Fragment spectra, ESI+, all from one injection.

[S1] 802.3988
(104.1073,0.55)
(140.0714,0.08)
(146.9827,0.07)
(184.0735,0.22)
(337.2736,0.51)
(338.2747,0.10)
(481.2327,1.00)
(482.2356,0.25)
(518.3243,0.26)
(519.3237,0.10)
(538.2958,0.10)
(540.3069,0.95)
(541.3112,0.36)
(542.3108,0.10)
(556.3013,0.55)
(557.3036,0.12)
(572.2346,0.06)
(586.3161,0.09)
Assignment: Small ions: 140.0714 C7H10NO2+, 104.1073 C5H14NO+. Often a marker: 104.1073 (choline); isomers are possible. Formula: undetermined. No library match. Observed at 6.1 min.

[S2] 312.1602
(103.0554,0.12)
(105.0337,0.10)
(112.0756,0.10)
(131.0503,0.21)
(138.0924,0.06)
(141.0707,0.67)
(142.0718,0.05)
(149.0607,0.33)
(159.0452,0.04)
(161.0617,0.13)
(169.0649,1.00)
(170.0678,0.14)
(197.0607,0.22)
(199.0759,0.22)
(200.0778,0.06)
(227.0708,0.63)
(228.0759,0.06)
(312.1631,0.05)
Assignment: Tentatively Piperettine, O=C(C=CC=CC=Cc1ccc2c(c1)OCO2)N1CCCCC1 (C19H21NO3, [M+H]+). Class: Benzodioxoles. Observed at 6.2 min.
Annotated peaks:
- m/z 103.0554 C8H7+
- m/z 105.0337 C7H5O+
- m/z 112.0756 C6H10NO+
- m/z 131.0503 C9H7O+
- m/z 138.0924 C8H12NO+
- m/z 141.0707 C11H9+
- m/z 149.0607 C9H9O2+
- m/z 159.0452 C10H7O2+
- m/z 169.0649 C12H9O+
- m/z 197.0607 C13H9O2+
- m/z 199.0759 C13H11O2+
- m/z 227.0708 C14H11O3+ (C5H11N lost)
- m/z 312.1631 precursor
Candidates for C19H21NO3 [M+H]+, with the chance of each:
- Piperettine, O=C(C=CC=CC=Cc1ccc2c(c1)OCO2)N1CCCCC1, p=67%
- not listed, p=33%

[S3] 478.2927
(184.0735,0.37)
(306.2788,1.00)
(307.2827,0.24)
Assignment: Tentatively GP-NAE 18:2, CCCCCC=CCC=CCCCCCCCC(=O)NCCOP(=O)(O)OCC(O)CO or a related isomer (C23H44NO7P, [M+H]+). Class: Glycerophospholipids. Observed at 6.2 min.
Annotated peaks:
- m/z 184.0735 C5H15NO4P+
- m/z 306.2788 C20H36NO+
Candidates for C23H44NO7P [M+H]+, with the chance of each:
- GP-NAE 18:2, CCCCCC=CCC=CCCCCCCCC(=O)NCCOP(=O)(O)OCC(O)CO, p=58%
- not listed, p=42%

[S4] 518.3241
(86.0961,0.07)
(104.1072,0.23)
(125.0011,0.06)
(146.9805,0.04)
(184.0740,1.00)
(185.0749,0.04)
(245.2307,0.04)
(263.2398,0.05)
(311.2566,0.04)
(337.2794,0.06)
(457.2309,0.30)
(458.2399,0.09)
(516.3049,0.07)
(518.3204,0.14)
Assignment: Likely the lipid LPC 18:3 (C26H48NO7P, [M+H]+). Observed at 6.2 min.
Annotated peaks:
- m/z 86.0961 C5H12N+
- m/z 104.1072 C5H14NO+
- m/z 125.0011 C2H6O4P+
- m/z 184.0740 C5H15NO4P+
- m/z 518.3204 precursor

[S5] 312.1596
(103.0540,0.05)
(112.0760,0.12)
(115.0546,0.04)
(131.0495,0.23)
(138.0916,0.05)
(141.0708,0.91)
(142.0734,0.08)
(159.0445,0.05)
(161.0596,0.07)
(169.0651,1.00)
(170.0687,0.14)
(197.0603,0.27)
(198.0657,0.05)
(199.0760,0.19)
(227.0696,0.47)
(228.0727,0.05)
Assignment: [M+H]+ of C19H21NO3, probably Piperettine, O=C(C=CC=CC=Cc1ccc2c(c1)OCO2)N1CCCCC1. Class: Benzodioxoles. Observed at 6.2 min.
Annotated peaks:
- m/z 103.0540 C8H7+
- m/z 112.0760 C6H10NO+ (*C(=O)N1CCCCC1)
- m/z 115.0546 C9H7+
- m/z 131.0495 C9H7O+
- m/z 138.0916 C8H12NO+ (*C=CC(=O)N1CCCCC1)
- m/z 141.0708 C11H9+
- m/z 159.0445 C10H7O2+
- m/z 161.0596 C10H9O2+
- m/z 169.0651 C12H9O+
- m/z 197.0603 C13H9O2+
- m/z 199.0760 C13H11O2+ (*C=CC=CC=Cc1ccc2c(c1)OCO2)
- m/z 227.0696 C14H11O3+ (*C(=O)C=CC=CC=Cc1ccc2c(c1)OCO2)
Candidates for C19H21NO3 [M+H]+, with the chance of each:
- Piperettine, O=C(C=CC=CC=Cc1ccc2c(c1)OCO2)N1CCCCC1, p=71%
- not listed, p=29%

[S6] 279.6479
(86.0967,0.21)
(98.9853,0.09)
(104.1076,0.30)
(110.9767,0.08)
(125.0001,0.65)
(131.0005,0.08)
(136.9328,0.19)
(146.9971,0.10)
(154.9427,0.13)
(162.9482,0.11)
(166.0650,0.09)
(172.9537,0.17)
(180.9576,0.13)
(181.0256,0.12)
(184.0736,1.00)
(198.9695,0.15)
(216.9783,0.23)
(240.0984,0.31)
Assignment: Formula: undetermined. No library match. Observed at 6.4 min.

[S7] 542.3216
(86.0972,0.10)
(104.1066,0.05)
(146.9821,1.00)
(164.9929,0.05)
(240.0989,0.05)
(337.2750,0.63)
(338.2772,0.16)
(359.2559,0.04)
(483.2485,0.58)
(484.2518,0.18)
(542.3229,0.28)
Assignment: Likely formula C26H50NO7P ([M+Na]+, ion C26H50NNaO7P+). Class: Glycerophospholipids. Observed at 6.4 min.
Annotated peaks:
- m/z 86.0972 C5H12N+
- m/z 104.1066 C5H14NO+
- m/z 146.9821 C2H5NaO4P+
- m/z 164.9929 C2H7NaO5P+
- m/z 337.2750 C21H37O3+
- m/z 359.2559 C21H36NaO3+
- m/z 483.2485 C23H41NaO7P+ (C3H9N lost)
- m/z 542.3229 precursor

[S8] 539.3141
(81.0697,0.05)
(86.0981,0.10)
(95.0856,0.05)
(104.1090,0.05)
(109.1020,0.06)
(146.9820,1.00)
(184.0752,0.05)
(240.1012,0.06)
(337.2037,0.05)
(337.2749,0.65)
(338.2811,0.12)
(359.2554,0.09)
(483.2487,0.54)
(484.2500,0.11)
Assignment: Small ions: 109.1020 C8H13+, 81.0697 C6H9+. Formula: undetermined. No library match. Observed at 6.4 min.

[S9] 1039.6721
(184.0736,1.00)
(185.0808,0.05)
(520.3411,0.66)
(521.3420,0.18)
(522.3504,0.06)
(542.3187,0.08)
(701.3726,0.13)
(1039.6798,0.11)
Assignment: Tentative composition C52H101N2O14P2+. Class: Glycerophospholipids. Observed at 6.4 min.
Annotated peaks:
- m/z 184.0736 C5H15NO4P+
- m/z 185.0808 C9H13O4+
- m/z 1039.6798 precursor

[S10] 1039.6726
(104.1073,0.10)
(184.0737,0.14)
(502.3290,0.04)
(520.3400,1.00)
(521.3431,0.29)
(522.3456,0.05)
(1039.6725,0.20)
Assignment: Tentative composition C52H101N2O14P2+. A better scan would help confirm this. Much of the strong signal is not assigned to this ion. Observed at 6.4 min.

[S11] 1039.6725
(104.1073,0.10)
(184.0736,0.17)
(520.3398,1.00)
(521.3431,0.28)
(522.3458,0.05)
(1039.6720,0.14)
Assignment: Tentative composition C52H101N2O14P2+. A better scan would help confirm this. Much of the strong signal is not assigned to this ion. Observed at 6.5 min.

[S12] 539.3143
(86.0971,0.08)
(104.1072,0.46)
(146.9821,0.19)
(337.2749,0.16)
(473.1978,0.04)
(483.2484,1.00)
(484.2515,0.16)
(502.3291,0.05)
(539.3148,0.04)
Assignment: Small ions: 104.1072 C5H14NO+, 86.0971 C5H12N+. Often a marker: 104.1072 (choline); isomers are possible. Formula: undetermined. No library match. Observed at 6.5 min.

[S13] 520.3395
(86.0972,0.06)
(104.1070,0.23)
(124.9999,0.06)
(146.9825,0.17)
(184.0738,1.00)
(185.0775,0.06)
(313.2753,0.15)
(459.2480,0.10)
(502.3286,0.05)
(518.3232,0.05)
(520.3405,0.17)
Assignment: Tentatively the lipid LPC 18:2 (C26H50NO7P, [M+H]+). Observed at 6.5 min.
Annotated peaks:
- m/z 86.0972 C5H12N+
- m/z 104.1070 C5H14NO+
- m/z 124.9999 C2H6O4P+
- m/z 184.0738 C5H15NO4P+
- m/z 313.2753 C19H37O3+
- m/z 502.3286 C26H49NO6P+ (H2O lost)
- m/z 520.3405 precursor

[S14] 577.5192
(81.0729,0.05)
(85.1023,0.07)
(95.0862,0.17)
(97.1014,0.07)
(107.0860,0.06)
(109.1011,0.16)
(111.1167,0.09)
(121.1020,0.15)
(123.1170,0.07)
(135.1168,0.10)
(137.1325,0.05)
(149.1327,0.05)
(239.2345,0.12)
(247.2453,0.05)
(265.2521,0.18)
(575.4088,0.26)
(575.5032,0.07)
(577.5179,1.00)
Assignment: The ion is C37H69O4+. Class: Glycerolipids. Observed at 7.4 min.
Annotated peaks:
- m/z 85.1023 C6H13+
- m/z 95.0862 C7H11+
- m/z 97.1014 C7H13+
- m/z 107.0860 C8H11+
- m/z 109.1011 C8H13+
- m/z 111.1167 C8H15+
- m/z 121.1020 C9H13+
- m/z 123.1170 C9H15+
- m/z 135.1168 C10H15+
- m/z 137.1325 C10H17+
- m/z 149.1327 C11H17+
- m/z 265.2521 C18H33O+
- m/z 577.5179 precursor

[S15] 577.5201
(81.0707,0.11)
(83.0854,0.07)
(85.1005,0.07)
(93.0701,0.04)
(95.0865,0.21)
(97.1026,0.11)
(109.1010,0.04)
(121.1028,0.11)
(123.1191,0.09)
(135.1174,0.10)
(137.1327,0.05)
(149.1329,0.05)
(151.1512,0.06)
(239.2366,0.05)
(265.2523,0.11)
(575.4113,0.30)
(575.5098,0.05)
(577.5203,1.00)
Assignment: The ion is C37H69O4+. Class: Glycerolipids. Observed at 7.5 min.
Annotated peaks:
- m/z 81.0707 C6H9+
- m/z 83.0854 C6H11+
- m/z 85.1005 C6H13+
- m/z 93.0701 C7H9+
- m/z 95.0865 C7H11+
- m/z 109.1010 C8H13+
- m/z 135.1174 C10H15+
- m/z 137.1327 C10H17+
- m/z 149.1329 C11H17+
- m/z 239.2366 C16H31O+
- m/z 265.2523 C18H33O+
- m/z 577.5203 precursor

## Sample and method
Source given for the study: food metagenome
MS platform: maXis
Preparation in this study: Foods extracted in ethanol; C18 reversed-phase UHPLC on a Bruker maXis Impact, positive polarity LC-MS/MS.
Dose: 10x dilution
Material: food
Extract: ethanol
Method: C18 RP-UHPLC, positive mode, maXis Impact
Dataset: FOOD Project - Plate 1
Keywords: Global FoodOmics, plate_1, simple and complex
